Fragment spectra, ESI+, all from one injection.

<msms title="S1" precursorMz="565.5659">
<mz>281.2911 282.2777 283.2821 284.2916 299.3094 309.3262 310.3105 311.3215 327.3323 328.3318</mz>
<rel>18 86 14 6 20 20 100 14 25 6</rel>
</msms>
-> Likely N-[2-(hexadecanoylamino)ethyl]octadecanamide, CCCCCCCCCCCCCCCCCC(=O)NCCNC(=O)CCCCCCCCCCCCCCC or a close isomer (C36H72N2O2, [M+H]+). Likely class: Fatty Acyls. This scan alone may not settle the call. Estimated probability 0.71. It comes off at 396 s.
Structure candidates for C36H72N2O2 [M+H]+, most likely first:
- N-[2-(hexadecanoylamino)ethyl]octadecanamide, CCCCCCCCCCCCCCCCCC(=O)NCCNC(=O)CCCCCCCCCCCCCCC 71%
- none of these 29%

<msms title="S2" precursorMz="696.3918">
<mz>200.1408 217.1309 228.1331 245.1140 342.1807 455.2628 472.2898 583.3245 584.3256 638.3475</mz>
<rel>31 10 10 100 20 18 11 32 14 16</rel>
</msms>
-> No annotation. It comes off at 333 s.

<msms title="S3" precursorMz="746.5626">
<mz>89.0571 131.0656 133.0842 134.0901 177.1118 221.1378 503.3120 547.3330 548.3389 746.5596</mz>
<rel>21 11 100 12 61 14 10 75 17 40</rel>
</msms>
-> Likely formula C37H76O13 ([M+NH4]+, ion C37H80NO13+). Likely class: Organooxygen compounds. Estimated probability 0.73. It comes off at 388 s.
Structure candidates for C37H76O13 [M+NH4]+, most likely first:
- CCCCCCCCCCCCCOCCOCCOCCOCCOCCOCCOCCOCCOCCOCCOCCOCCO 9%
- CCCCCCCCCCCC(C)OCCOCCOCCOCCOCCOCCOCCOCCOCCOCCOCCOCCO (in silico) 6%
- none of these 85%

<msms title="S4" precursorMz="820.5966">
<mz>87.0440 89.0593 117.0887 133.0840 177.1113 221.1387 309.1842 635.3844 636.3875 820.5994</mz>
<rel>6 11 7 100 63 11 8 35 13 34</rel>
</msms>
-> Fragments with one fitting formula: 89.0593 C4H9O2+, 87.0440 C4H7O2+. It comes off at 383 s.

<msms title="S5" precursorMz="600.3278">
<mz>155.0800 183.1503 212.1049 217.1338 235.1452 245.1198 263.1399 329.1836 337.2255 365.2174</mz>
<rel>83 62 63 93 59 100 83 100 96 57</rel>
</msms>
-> No annotation. It comes off at 309 s.

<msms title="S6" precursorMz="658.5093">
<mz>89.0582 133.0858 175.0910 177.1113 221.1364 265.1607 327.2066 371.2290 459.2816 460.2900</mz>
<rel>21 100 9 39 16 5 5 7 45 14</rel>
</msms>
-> Main product ions: 459.2816 C20H43O11+, 371.2290 C16H35O9+, 221.1364 C10H21O5+, 177.1113 C8H17O4+, 133.0858 C6H13O3+, 89.0582 C4H9O2+. Likely formula C33H68O11 ([M+NH4]+, ion C33H72NO11+). Likely class: Organooxygen compounds. Estimated probability 0.73. It comes off at 389 s.
Structure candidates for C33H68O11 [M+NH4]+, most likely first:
- CCCCCCCCCCCC(C)OCCOCCOCCOCCOCCOCCOCCOCCOCCOCCO 18%
- C13-Alcohol-10-ethoxylate, CCCCCCCCCCCCCOCCOCCOCCOCCOCCOCCOCCOCCOCCOCCO 11%
- none of these 71%

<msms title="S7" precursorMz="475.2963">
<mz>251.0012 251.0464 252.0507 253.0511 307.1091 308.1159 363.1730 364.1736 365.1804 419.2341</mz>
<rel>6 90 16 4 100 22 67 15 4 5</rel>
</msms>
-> Assigned ions: 419.2341 C24H36O4P+, 363.1730 C20H28O4P+, 307.1091 C16H20O4P+. Likely formula C28H43O4P ([M+H]+, ion C28H44O4P+). Likely class: Organic phosphoric acids and derivatives. Estimated probability 0.90. It comes off at 404 s.
Structure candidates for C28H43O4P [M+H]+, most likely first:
- bis(2,4-ditert-butylphenyl) hydrogen phosphate, CC(C)(C)c1ccc(OP(=O)(O)Oc2ccc(C(C)(C)C)cc2C(C)(C)C)c(C(C)(C)C)c1 30%
- bis(2,6-ditert-butylphenyl) hydrogen phosphate, CC(C)(C)c1cccc(C(C)(C)C)c1OP(=O)(O)Oc1c(C(C)(C)C)cccc1C(C)(C)C 7%
- CC(C)(C)CC(C)(C)c1ccc(OP(=O)(O)Oc2ccc(C(C)(C)CC(C)(C)C)cc2)cc1 4%
- bis(3,5-ditert-butylphenyl) hydrogen phosphate, CC(C)(C)c1cc(OP(=O)(O)Oc2cc(C(C)(C)C)cc(C(C)(C)C)c2)cc(C(C)(C)C)c1 3%
- none of these 56%

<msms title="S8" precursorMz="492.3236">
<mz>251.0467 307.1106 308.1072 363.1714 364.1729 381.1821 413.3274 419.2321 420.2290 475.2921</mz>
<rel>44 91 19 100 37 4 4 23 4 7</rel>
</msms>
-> Assigned ions: 475.2921 C28H44O4P+, 419.2321 C24H36O4P+, 363.1714 C20H28O4P+, 307.1106 C16H20O4P+. Tentatively bis(2,4-ditert-butylphenyl) hydrogen phosphate, CC(C)(C)c1ccc(OP(=O)(O)Oc2ccc(C(C)(C)C)cc2C(C)(C)C)c(C(C)(C)C)c1 (C28H43O4P, [M+NH4]+). Likely class: Organic phosphoric acids and derivatives. Estimated probability 0.63. It comes off at 404 s.
Structure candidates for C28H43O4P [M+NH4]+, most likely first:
- bis(2,4-ditert-butylphenyl) hydrogen phosphate, CC(C)(C)c1ccc(OP(=O)(O)Oc2ccc(C(C)(C)C)cc2C(C)(C)C)c(C(C)(C)C)c1 63%
- bis(2,6-ditert-butylphenyl) hydrogen phosphate, CC(C)(C)c1cccc(C(C)(C)C)c1OP(=O)(O)Oc1c(C(C)(C)C)cccc1C(C)(C)C 4%
- bis(3,5-ditert-butylphenyl) hydrogen phosphate, CC(C)(C)c1cc(OP(=O)(O)Oc2cc(C(C)(C)C)cc(C(C)(C)C)c2)cc(C(C)(C)C)c1 3%
- none of these 30%

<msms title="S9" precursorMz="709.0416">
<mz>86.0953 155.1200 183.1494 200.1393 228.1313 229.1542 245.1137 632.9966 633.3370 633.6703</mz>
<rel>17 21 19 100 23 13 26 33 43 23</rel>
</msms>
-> Fragments with one fitting formula: 86.0953 C5H12N+. Commonly read as 86.0953 (leucine or isoleucine immonium), though other structures fit. It comes off at 338 s.

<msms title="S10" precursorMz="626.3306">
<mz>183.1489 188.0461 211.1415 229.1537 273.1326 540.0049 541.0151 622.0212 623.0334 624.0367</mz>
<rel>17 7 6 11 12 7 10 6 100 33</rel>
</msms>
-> Likely formula C31H43N7O7 ([M+H]+, ion C31H44N7O7+). Much of the strong signal is not assigned to this ion. It comes off at 361 s.

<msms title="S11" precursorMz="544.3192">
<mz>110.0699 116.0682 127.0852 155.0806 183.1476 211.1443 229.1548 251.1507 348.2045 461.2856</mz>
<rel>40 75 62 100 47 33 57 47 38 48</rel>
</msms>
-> Unassigned. It comes off at 319 s.

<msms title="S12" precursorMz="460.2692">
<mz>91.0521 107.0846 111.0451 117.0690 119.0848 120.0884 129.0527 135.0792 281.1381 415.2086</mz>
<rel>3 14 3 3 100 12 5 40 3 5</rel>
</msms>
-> Composition C26H38NO6+; not identified further. This scan alone may not settle the call. Estimated probability 0.95. It comes off at 369 s.

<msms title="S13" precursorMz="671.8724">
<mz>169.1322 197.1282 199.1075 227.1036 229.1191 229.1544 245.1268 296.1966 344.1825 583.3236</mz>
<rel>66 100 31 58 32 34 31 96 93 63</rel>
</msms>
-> No confident match or formula. It comes off at 327 s.

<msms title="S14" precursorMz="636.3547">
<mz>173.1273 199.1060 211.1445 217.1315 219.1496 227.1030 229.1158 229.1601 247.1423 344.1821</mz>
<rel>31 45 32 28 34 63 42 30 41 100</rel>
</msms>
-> Not annotated. It comes off at 339 s.

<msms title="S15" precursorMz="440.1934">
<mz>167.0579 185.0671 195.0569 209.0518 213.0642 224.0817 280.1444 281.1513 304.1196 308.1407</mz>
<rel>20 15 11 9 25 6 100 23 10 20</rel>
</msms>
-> Peaks explained: 304.1196 C17H14N5O+, 281.1513 C19H21O2+, 224.0817 C13H10N3O+, 213.0642 C12H9N2O2+. Likely formula C22H25N5O5 ([M+H]+, ion C22H26N5O5+). Estimated probability 0.76. It comes off at 361 s.
Structure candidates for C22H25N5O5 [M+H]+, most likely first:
- CC(C)CC(NC(=O)c1cc2c(cn1)[nH]c1ccccc12)C(=O)NC(CC(N)=O)C(=O)O (in silico) 18%
- none of these 82%

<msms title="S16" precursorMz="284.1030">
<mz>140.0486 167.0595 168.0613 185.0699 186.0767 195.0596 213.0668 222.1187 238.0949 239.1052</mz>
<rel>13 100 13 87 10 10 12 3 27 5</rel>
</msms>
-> Fragment formulas: 238.0949 C14H12N3O+, 185.0699 C11H9N2O+, 167.0595 C11H7N2+, 140.0486 C10H6N+. Tentatively 2-(9H-pyrido[3,4-b]indole-3-carbonylamino)propanoic acid, CC(NC(=O)c1cc2c(cn1)[nH]c1ccccc12)C(=O)O (C15H13N3O3, [M+H]+). Likely class: Indoles and derivatives. Estimated probability 0.51. It comes off at 357 s.
Structure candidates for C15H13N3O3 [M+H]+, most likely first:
- 2-(9H-pyrido[3,4-b]indole-3-carbonylamino)propanoic acid, CC(NC(=O)c1cc2c(cn1)[nH]c1ccccc12)C(=O)O 51%
- CC(NC(=O)c1nccc2c1[nH]c1ccccc12)C(=O)O (in silico) 8%
- none of these 41%

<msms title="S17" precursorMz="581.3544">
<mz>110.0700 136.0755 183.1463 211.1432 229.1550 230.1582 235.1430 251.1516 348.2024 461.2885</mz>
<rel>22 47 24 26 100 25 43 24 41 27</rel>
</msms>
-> No annotation. It comes off at 328 s.

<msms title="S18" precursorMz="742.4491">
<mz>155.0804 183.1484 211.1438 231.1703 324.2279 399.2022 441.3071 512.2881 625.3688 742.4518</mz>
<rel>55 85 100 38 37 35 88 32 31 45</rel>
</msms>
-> Main product ions: 231.1703 C11H23N2O3+, 211.1438 C11H19N2O2+, 183.1484 C10H19N2O+, 155.0804 C7H11N2O2+. Tentatively CCC(C)C(NC(=O)C(NC(=O)C1CCCN1C(=O)C(Cc1ccccc1)NC(=O)C1CCCN1C(=O)CN)C(C)CC)C(=O)NC(C(=O)O)C(C)C or a related isomer (C38H59N7O8, [M+H]+). Likely class: Polypeptides. Estimated probability 0.52. It comes off at 311 s.
Structure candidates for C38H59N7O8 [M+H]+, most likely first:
- CCC(C)C(NC(=O)C(NC(=O)C1CCCN1C(=O)C(Cc1ccccc1)NC(=O)C1CCCN1C(=O)CN)C(C)CC)C(=O)NC(C(=O)O)C(C)C 42%
- CCC(C)C(NC(=O)C1CCCN1C(=O)C(Cc1ccccc1)NC(=O)C1CCCN1C(=O)CN)C(=O)NC(CC(C)C)C(=O)NC(C(=O)O)C(C)C 12%
- none of these 46%

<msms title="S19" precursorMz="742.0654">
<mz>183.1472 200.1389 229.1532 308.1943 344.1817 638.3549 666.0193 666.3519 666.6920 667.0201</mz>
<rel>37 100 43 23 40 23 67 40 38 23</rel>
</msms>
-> Unknown. It comes off at 351 s.

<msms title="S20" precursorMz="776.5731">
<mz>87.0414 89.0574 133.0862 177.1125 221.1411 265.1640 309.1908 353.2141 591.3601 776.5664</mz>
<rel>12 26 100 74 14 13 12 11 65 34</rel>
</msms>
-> Fragments: 591.3601 C26H55O14+, 265.1640 C12H25O6+, 177.1125 C8H17O4+, 133.0862 C6H13O3+. Best ion formula, uncertain: C38H82NO14+. Likely class: Organooxygen compounds. Estimated probability 0.50. It comes off at 383 s.
Structure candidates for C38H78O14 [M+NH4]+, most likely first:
- CCCCCCCCCCCCOCCOCCOCCOCCOCCOCCOCCOCCOCCOCCOCCOCCOCCO 42%
- none of these 58%

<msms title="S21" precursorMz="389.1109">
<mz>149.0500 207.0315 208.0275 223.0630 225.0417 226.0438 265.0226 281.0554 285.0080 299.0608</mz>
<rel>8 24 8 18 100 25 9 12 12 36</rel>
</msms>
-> Tentatively floctafenine, O=C(OCC(O)CO)c1ccccc1Nc1ccnc2c(C(F)(F)F)cccc12 or a related isomer (C20H17F3N2O4, [M+H-H2O]+). Estimated probability 0.51. It comes off at 381 s.
Structure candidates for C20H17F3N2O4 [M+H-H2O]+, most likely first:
- floctafenine, O=C(OCC(O)CO)c1ccccc1Nc1ccnc2c(C(F)(F)F)cccc12 25%
- none of these 75%

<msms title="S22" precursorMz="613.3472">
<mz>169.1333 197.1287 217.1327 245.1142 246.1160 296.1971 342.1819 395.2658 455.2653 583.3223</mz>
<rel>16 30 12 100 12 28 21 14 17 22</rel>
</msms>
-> Best ion formula, uncertain: C29H49N4O10+. Estimated probability 0.51. It comes off at 308 s.

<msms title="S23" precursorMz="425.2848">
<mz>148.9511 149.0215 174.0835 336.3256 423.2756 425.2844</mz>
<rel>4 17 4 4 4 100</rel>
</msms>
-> Likely formula C19H40N2O8 ([M+H]+, ion C19H41N2O8+). This scan alone may not settle the call. Estimated probability 0.77. It comes off at 395 s.
Structure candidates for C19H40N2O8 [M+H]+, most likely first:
- CC(C)(C)OC(=O)NCCOCCOCCOCCOCCOCCOCCN 38%
- none of these 62%

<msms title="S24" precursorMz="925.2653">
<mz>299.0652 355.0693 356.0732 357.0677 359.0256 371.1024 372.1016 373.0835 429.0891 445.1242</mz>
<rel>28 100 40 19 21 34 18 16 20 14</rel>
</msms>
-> Reads as siloxane background ion. Estimated probability 0.95. It comes off at 413 s.

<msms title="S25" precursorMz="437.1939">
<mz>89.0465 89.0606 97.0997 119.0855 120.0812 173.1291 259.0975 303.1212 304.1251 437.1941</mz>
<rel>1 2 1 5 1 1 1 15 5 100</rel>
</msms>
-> Likely formula C24H30O6 ([M+Na]+, ion C24H30NaO6+). This scan alone may not settle the call. Estimated probability 0.91. It comes off at 368 s.
Structure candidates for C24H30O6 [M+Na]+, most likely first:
- Dimethyldibenzylidene sorbitol, Cc1ccc(C2OC3COC(c4ccc(C)c(C)c4)OC3C(C(O)CO)O2)cc1C 21%
- CCc1ccc(C2OC3COC(c4ccc(CC)cc4)OC3C(C(O)CO)O2)cc1 5%
- Cc1ccc(C2OC3COC(c4ccc(C)cc4C)OC3C(C(O)CO)O2)c(C)c1 4%
- Cc1ccc(C2OCC(C3OC(c4ccc(C)c(C)c4)OC3C(O)CO)O2)cc1C 4%
- none of these 66%

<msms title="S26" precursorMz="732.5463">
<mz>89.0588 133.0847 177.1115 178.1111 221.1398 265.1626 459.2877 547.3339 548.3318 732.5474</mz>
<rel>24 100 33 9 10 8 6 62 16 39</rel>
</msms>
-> Likely formula C36H74O13 ([M+NH4]+, ion C36H78NO13+). Likely class: Organooxygen compounds. Estimated probability 0.83. It comes off at 384 s.
Structure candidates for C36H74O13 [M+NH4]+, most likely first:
- CCCCCCCCCCCCOCCOCCOCCOCCOCCOCCOCCOCCOCCOCCOCCOCCO 24%
- CCCCCCCCCCC(C)OCCOCCOCCOCCOCCOCCOCCOCCOCCOCCOCCOCCO (in silico) 4%
- none of these 72%

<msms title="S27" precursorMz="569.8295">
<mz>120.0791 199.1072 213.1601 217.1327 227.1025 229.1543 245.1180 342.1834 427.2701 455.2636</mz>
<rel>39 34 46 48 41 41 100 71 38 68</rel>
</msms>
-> No confident match or formula. It comes off at 315 s.

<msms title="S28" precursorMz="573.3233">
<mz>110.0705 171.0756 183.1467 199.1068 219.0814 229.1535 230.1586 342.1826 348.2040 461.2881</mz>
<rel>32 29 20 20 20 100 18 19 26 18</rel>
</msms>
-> No confident match or formula. It comes off at 332 s.

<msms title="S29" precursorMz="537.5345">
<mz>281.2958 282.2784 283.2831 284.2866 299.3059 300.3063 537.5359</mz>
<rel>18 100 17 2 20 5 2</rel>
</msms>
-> Tentatively N-[2-(hexadecanoylamino)ethyl]hexadecanamide, CCCCCCCCCCCCCCCC(=O)NCCNC(=O)CCCCCCCCCCCCCCC or a related isomer (C34H68N2O2, [M+H]+). Likely class: Fatty Acyls. Estimated probability 0.68. It comes off at 393 s.
Structure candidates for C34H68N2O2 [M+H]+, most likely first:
- N-[2-(hexadecanoylamino)ethyl]hexadecanamide, CCCCCCCCCCCCCCCC(=O)NCCNC(=O)CCCCCCCCCCCCCCC 68%
- none of these 32%

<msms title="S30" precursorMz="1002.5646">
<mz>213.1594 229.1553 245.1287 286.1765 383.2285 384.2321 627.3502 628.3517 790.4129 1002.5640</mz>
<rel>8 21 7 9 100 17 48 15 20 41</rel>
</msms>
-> Likely formula C52H75N9O11 ([M+H]+, ion C52H76N9O11+). Estimated probability 0.88. It comes off at 317 s.

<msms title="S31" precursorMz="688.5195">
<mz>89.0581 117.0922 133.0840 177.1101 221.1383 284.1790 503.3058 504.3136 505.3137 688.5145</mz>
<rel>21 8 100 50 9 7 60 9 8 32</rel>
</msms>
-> Likely formula C34H70O12 ([M+NH4]+, ion C34H74NO12+). Likely class: Organooxygen compounds. Estimated probability 0.74. It comes off at 384 s.

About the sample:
Organism or sample type: Staphylococcus aureus
Acquired on: impact
Strain: D712
Medium: CA-MHB
Time: 0.75 h
Method: positive polarity, MS2
Title: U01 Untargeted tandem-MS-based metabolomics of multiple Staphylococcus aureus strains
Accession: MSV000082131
